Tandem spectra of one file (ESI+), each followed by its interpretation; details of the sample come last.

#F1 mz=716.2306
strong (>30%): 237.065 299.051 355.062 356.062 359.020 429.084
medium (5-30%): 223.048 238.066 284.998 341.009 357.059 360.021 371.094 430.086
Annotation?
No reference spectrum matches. Ranked ion formulas (unconfirmed): C33H38N3O15+ (96% of fragment height). Eluted at 7.1 min.

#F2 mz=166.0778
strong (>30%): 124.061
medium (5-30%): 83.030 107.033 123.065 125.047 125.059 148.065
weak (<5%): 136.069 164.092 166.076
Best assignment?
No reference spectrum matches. Formula: undetermined. Eluted at 9.3 min.

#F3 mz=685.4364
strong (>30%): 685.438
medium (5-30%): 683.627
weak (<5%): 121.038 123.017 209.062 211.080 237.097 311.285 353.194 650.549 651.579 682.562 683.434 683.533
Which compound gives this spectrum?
Composition C42H63NaO4P+; not identified further. Another ion of the same compound would help confirm this. Eluted at 8.5 min.

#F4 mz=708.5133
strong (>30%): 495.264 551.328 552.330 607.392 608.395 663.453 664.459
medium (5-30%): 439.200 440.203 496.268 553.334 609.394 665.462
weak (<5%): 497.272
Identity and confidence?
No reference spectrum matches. Ranked ion formulas (unconfirmed): C44H71NO4P+ (58% of fragment height). Losses from the precursor: C2H7N to 663.453. Eluted at 8.1 min.

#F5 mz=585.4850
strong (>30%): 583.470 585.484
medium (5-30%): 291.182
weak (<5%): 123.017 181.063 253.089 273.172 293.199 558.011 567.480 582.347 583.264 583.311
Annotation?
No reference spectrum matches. Ranked ion formulas (unconfirmed): C33H65N2O6+ (56% of fragment height). Eluted at 7.6 min.

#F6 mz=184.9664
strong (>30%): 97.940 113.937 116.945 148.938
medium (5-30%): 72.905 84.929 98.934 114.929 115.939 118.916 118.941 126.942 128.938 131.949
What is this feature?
Likely inorganic or metal-containing ion. Estimated probability 0.80. Eluted at 9.9 min.

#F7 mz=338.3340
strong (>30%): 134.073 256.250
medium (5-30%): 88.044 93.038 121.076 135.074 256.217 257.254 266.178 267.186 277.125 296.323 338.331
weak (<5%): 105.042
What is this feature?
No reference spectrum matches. Formula: undetermined. Losses from the precursor: C2H2O to 296.323. Fragments with one fitting formula: 121.076 C7H9N2+. Eluted at 5.8 min.

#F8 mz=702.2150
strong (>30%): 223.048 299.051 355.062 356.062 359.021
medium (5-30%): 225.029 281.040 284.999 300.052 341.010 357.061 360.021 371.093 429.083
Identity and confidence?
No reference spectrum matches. Ranked ion formulas (unconfirmed): C30H35F3N3O13+ (100% of fragment height); C32H36N3O15+ (97% of fragment height). The first would be C30H34F3N3O13 as [M+H]+. Eluted at 6.3 min.

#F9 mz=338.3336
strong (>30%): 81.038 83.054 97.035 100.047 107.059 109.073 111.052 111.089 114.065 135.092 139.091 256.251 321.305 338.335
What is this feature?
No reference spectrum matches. Formula: undetermined. Losses from the precursor: NH3 to 321.305. Fragments with one fitting formula: 135.092 C8H11N2+. Eluted at 6.5 min.

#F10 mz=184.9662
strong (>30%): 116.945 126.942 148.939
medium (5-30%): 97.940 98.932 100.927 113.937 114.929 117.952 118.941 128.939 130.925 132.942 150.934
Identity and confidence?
Likely inorganic or metal-containing ion. Estimated probability 0.80. Eluted at 9.7 min.

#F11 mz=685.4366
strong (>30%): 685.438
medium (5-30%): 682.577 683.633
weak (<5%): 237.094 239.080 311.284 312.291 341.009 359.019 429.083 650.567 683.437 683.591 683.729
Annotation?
Composition C42H63NaO4P+; not identified further. Another ion of the same compound would help confirm this. Eluted at 8.5 min.

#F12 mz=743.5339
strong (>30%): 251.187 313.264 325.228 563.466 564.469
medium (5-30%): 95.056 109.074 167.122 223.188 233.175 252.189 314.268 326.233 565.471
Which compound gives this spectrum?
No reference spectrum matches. Ranked ion formulas (unconfirmed): C40H76N2O8P+ (78% of fragment height). Eluted at 6.0 min.

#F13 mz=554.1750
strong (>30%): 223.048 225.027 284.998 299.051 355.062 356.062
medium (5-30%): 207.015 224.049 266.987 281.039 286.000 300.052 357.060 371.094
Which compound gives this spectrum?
Ion formula probably C26H29ClN7O3S+. Another ion of the same compound would help confirm this. Estimated probability 0.55. Eluted at 5.1 min.
Peak assignments: 299.051 = C14H16ClO3S+

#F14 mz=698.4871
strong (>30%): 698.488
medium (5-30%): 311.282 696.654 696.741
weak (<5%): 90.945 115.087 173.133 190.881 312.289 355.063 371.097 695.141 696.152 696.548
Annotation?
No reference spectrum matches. Formula: undetermined. Fragments with one fitting formula: 173.133 C13H17+, 115.087 C5H11N2O+. Eluted at 7.0 min.

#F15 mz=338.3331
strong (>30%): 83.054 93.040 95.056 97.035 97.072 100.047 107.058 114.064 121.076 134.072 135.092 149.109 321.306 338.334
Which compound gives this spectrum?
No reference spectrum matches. Formula: undetermined. Losses from the precursor: NH3 to 321.306. Fragments with one fitting formula: 121.076 C7H9N2+. Eluted at 5.9 min.

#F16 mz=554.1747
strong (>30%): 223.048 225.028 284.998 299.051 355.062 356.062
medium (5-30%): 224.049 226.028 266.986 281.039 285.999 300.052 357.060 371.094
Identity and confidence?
Ion formula probably C26H29ClN7O3S+. Another ion of the same compound would help confirm this. Estimated probability 0.58. Eluted at 5.0 min.

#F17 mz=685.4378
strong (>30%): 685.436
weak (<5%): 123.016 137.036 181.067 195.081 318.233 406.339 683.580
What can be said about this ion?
Composition C42H63NaO4P+; not identified further. Another ion of the same compound would help confirm this. Eluted at 7.9 min.

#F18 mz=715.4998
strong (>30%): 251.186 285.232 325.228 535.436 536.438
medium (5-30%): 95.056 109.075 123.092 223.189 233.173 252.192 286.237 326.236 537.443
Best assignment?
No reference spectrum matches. Formula: undetermined. Losses from the precursor: C6H12O6 to 535.436. Fragments with one fitting formula: 123.092 C7H11N2+. Eluted at 5.5 min.

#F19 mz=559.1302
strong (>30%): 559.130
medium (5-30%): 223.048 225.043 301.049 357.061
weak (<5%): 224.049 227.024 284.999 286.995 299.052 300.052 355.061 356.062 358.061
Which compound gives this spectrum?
Ion formula probably C26H25ClN6NaO3S+. A better scan would help confirm this. Estimated probability 0.72. Eluted at 5.1 min.
Peak assignments: 223.048 = C11H8N2NaO2+; 284.999 = C13H6ClN4S+; 299.052 = C20H11OS+; 356.062 = C18H15ClN3OS+; 358.061 = C20H14ClNNaO2+; 559.130 = C26H25ClN6NaO3S+ (precursor)
Possible structures for C26H25ClN6O3S [M+Na]+ (probability): N#CCCN(C1CCCC1)S(=O)(=O)c1ccc(Nc2ncc3c(n2)-c2ccc(Cl)cc2NC(=O)C3)cc1: 0.08; [C-]#[N+]CCN(C1CCCC1)S(=O)(=O)c1ccc(Nc2ncc3c(n2)-c2ccc(Cl)cc2NC(=O)C3)cc1: 0.03; other: 0.89

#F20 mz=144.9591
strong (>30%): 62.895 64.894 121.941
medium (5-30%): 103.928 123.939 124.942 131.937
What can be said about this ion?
Likely inorganic or metal-containing ion. Estimated probability 0.80. Eluted at 7.8 min.

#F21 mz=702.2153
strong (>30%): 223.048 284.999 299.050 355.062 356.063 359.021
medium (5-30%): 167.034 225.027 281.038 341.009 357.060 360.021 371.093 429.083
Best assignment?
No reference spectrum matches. Ranked ion formulas (unconfirmed): C32H36N3O15+ (100% of fragment height). Eluted at 6.2 min.

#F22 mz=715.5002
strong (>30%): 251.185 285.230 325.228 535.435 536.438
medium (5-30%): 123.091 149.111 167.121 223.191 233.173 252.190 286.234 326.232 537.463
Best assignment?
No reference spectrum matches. Formula: undetermined. Losses from the precursor: C6H12O6 to 535.435. Fragments with one fitting formula: 123.091 C7H11N2+. Eluted at 5.5 min.

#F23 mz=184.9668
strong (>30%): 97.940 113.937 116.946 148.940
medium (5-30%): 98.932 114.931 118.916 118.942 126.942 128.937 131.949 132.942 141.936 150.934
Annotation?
Likely inorganic or metal-containing ion. Estimated probability 0.80. Eluted at 9.9 min.

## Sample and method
Organism: Lyngbya sp.
MS platform: impact HD
Study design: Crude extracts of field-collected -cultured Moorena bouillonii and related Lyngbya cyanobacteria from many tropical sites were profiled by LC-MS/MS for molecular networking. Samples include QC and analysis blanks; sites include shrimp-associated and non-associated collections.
Latitude and longitude as deposited: 10.41 S, 150.63 E
Material: cyanobacterial biomass
Shrimp association: shrimp
Setting: Papua New Guinea
Extract: dichloromethane-methanol (2:1)
Study: Moorena bouillonii extracts
Keywords: Cyanobacterium, Moorena bouillonii
MassIVE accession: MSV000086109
